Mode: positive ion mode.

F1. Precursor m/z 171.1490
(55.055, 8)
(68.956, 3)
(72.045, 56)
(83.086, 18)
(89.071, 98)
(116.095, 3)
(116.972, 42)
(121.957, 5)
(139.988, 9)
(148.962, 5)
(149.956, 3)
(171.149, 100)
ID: [M+H]+ of C9H18N2O; best candidate, uncertain: 3-Cyclohexyl-1,1-dimethylurea, CN(C)C(=O)NC1CCCCC1. (p = 0.57). RT = 10.0 min.
Candidates for C9H18N2O [M+H]+, with the chance of each: 0.57 3-Cyclohexyl-1,1-dimethylurea, CN(C)C(=O)NC1CCCCC1; 0.43 none of these
Annotated peaks: 171.149 C9H19N2O+ (precursor); 89.071 C3H9N2O+ (loss of C6H10); 83.086 C6H11+ (loss of C3H8N2O); 72.045 C3H6NO+ (loss of C6H13N); 55.055 C4H7+

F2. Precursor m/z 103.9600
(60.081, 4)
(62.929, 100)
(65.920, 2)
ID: Likely inorganic or metal-containing ion. This scan alone may not settle the call. (p = 0.78). RT = 10.0 min

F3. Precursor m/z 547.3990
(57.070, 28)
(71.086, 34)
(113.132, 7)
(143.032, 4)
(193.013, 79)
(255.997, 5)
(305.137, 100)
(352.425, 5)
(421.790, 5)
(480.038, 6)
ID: Likely formula C33H54O6 ([M+H]+, ion C33H55O6+). Likely class: Benzene and substituted derivatives. (p = 0.99). RT = 10.2 min.
Candidates for C33H54O6 [M+H]+, with the chance of each: 0.30 Tris(2-ethylhexyl)trimellitate, CCCCC(CC)COC(=O)c1ccc(C(=O)OCC(CC)CCCC)c(C(=O)OCC(CC)CCCC)c1; 0.12 tris(6-methylheptyl) benzene-1,2,4-tricarboxylate, CC(C)CCCCCOC(=O)c1ccc(C(=O)OCCCCCC(C)C)c(C(=O)OCCCCCC(C)C)c1; 0.11 trioctyl benzene-1,2,4-tricarboxylate, CCCCCCCCOC(=O)c1ccc(C(=O)OCCCCCCCC)c(C(=O)OCCCCCCCC)c1; 0.04 tris(2-ethylhexyl) benzene-1,2,3-tricarboxylate, CCCCC(CC)COC(=O)c1cccc(C(=O)OCC(CC)CCCC)c1C(=O)OCC(CC)CCCC; 0.04 tris(6-methylheptyl) benzene-1,2,3-tricarboxylate, CC(C)CCCCCOC(=O)c1cccc(C(=O)OCCCCCC(C)C)c1C(=O)OCCCCCC(C)C; 0.39 none of these
Annotated peaks: 305.137 C17H21O5+; 193.013 C9H5O5+; 113.132 C8H17+; 71.086 C5H11+; 57.070 C4H9+

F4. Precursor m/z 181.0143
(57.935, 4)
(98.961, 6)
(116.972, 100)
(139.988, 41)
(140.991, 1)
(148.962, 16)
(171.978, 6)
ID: Likely inorganic or metal-containing ion. (p = 0.80). RT = 10.2 min

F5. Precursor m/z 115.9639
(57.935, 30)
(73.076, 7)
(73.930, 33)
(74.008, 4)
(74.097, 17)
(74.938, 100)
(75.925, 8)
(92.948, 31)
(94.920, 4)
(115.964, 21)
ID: Likely inorganic or metal-containing ion. (p = 0.80). RT = 10.2 min

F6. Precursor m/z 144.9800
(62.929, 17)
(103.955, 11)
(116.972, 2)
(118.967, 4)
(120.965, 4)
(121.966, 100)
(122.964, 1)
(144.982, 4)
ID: Likely inorganic or metal-containing ion. (p = 0.80). RT = 10.3 min

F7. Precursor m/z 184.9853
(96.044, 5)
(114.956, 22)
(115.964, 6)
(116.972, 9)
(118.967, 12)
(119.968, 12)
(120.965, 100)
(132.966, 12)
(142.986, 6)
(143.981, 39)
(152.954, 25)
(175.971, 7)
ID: Likely inorganic or metal-containing ion. (p = 0.80). RT = 10.3 min

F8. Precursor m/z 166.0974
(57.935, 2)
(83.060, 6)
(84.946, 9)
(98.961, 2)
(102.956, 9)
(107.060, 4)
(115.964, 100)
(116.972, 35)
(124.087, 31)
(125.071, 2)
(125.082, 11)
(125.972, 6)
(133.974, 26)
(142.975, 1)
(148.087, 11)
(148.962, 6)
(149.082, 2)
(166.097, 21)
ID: Composition C8H12N3O+; not identified further. This scan alone may not settle the call. Some main peaks are unassigned, so the spectrum may be mixed. RT = 10.4 min

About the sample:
Organism: Mus musculus
MS platform: Q Exactive
Preparation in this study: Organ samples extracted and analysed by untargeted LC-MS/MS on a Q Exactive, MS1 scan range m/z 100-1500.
Sex: female
Material: trachea
Study: ABX 3D Mouse Plates 22-28
